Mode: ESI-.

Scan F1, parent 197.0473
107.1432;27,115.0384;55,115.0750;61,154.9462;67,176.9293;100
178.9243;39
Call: Likely inorganic or metal-containing ion. This scan alone may not settle the call. It comes off at 10.6 min. Energy setting: 30.

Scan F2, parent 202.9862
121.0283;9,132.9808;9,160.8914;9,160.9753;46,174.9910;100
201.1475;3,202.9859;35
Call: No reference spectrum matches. Tentative formulas, best first: C6H4ClN2O4- (74% of fragment height). Precursor loses C2H2O to 160.9753. It comes off at 10.6 min. Energy setting: 30.

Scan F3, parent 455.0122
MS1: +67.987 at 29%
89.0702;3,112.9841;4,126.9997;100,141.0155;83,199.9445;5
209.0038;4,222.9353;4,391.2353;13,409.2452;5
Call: Reads as magnesium adduct ion (MgC16H15O12S-). It comes off at 10.6 min. Energy setting: 30.

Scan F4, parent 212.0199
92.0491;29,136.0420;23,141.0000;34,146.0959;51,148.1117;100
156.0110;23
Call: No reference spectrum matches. No formula scored well. The spectrum may be mixed. It comes off at 10.6 min. Energy setting: 30.

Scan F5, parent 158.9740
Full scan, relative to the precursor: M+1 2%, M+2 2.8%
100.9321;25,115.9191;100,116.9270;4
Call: Likely inorganic or metal-containing ion. It comes off at 10.6 min. Energy setting: 30.

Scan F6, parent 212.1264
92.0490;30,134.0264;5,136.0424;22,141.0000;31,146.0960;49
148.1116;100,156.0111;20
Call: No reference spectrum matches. No formula scored well. The spectrum may be mixed. It comes off at 10.6 min. Energy setting: 30.

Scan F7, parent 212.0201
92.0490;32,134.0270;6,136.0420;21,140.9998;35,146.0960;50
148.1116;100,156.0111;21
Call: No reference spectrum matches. No formula scored well. The spectrum may be mixed. It comes off at 10.6 min. Energy setting: 30.

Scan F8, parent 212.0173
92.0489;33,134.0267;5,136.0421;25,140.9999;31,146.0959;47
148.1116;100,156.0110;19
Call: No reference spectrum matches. No formula scored well. The spectrum may be mixed. It comes off at 10.6 min. Energy setting: 30.

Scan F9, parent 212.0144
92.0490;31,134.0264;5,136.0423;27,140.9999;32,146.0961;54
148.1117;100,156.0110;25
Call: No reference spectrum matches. No formula scored well. The spectrum may be mixed. It comes off at 10.6 min. Energy setting: 30.

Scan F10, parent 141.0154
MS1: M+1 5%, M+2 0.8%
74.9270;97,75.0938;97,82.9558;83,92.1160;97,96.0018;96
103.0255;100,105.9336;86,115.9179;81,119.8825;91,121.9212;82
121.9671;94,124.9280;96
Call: Likely inorganic or metal-containing ion. It comes off at 10.6 min. Energy setting: 30.

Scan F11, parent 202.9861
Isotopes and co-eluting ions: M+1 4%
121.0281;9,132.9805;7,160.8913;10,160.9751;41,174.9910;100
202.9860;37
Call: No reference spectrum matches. Tentative formulas, best first: C5H4N2O5P- (70% of fragment height). Precursor loses C2H2O to 160.9751. It comes off at 10.6 min. Energy setting: 30.

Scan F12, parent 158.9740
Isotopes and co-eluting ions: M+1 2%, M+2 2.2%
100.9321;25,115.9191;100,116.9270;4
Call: Likely inorganic or metal-containing ion. It comes off at 10.6 min. Energy setting: 30.

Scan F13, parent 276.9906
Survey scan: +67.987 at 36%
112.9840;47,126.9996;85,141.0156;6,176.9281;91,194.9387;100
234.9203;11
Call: Likely inorganic or metal-containing ion. It comes off at 10.6 min. Energy setting: 30.

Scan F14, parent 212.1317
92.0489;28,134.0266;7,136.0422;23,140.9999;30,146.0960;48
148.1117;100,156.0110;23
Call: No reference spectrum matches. No formula scored well. The spectrum may be mixed. It comes off at 10.6 min. Energy setting: 30.

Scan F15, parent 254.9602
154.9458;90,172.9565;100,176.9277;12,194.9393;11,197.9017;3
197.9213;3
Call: Likely inorganic or metal-containing ion. The spectrum may be mixed. It comes off at 10.6 min. Energy setting: 30.

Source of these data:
Sample origin: Homo sapiens
Instrument: Thermo Q Exactive Plus Orbitrap
Method: CSH, negative mode
Material: jejunum lumen supernatant
Time: time point 20
Run details: factor: Time point 20
Title: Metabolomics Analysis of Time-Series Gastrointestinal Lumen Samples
